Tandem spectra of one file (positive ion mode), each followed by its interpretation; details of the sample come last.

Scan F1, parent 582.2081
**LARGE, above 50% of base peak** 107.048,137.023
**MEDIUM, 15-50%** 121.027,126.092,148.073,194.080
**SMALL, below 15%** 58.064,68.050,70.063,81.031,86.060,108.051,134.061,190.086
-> Fragments with one fitting formula: 86.060 C4H8NO+, 68.050 C4H6N+, 58.064 C3H8N+. No formula scored well. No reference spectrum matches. Observed at 1.5 min.

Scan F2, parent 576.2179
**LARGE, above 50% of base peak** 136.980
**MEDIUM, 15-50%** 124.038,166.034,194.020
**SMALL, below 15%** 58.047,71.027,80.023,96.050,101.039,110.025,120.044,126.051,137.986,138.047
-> Fragments with one fitting formula: 101.039 C8H5+. No formula scored well. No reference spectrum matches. Observed at 1.5 min.

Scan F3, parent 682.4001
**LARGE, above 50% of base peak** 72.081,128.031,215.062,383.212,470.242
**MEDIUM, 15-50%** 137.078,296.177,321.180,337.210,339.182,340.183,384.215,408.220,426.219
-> Fragments with one fitting formula: 72.081 C4H10N+. No formula scored well. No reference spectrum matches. Observed at 2.0 min.

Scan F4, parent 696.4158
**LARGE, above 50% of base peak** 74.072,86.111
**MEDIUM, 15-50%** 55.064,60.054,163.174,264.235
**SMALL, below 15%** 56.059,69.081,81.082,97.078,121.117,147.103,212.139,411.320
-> Fragments with one fitting formula: 74.072 C2H8N3+. No formula scored well. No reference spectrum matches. Observed at 2.1 min.

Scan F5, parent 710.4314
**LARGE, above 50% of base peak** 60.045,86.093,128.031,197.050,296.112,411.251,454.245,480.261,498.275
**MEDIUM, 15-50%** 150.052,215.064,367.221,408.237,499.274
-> Fragments with one fitting formula: 60.045 C2H6NO+. No formula scored well. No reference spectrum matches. Observed at 2.2 min.

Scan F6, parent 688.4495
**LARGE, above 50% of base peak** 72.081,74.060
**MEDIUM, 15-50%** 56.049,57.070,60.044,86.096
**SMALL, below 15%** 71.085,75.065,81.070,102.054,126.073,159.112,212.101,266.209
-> Fragments with one fitting formula: 86.096 C5H12N+, 74.060 C3H8NO+, 72.081 C4H10N+, 60.044 C2H6NO+, 57.070 C4H9+. Commonly read as 86.096 (leucine or isoleucine immonium), though other structures fit. No formula scored well. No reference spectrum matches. Observed at 2.2 min.

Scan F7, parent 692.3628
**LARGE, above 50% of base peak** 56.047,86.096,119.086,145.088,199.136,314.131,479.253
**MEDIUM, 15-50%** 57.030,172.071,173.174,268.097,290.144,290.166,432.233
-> C32H55KN5O9+; most likely C32H55N5O9 as [M+K]+. No structure assigned. This ion alone may not settle the call. Observed at 2.3 min.

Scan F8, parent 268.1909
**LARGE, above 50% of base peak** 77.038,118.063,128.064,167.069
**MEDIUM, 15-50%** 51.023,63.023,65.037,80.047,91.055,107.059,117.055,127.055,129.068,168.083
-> Candidate ion formulas, none certain: C15H26NO3+ 0.59. If C15H26NO3+: fragments: 167.069 C9H11O3+, 118.063 C8H8N+, 77.038 C6H5+. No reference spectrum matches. Observed at 2.7 min.

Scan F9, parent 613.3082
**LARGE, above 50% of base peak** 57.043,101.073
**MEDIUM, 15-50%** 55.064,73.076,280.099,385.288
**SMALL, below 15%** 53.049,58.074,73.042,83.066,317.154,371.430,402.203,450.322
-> Fragments with one fitting formula: 73.076 C3H9N2+, 57.043 C2H5N2+. No formula scored well. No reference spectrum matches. Observed at 3.1 min.

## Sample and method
Sample origin: Antarctic bacteria
Instrument: Agilent QTOF
Study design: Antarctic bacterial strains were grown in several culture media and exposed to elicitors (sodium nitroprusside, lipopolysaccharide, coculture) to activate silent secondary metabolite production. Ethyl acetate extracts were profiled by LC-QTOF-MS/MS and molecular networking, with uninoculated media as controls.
Medium: CGA
Treatment: lipopolysaccharide (LPS)
Study: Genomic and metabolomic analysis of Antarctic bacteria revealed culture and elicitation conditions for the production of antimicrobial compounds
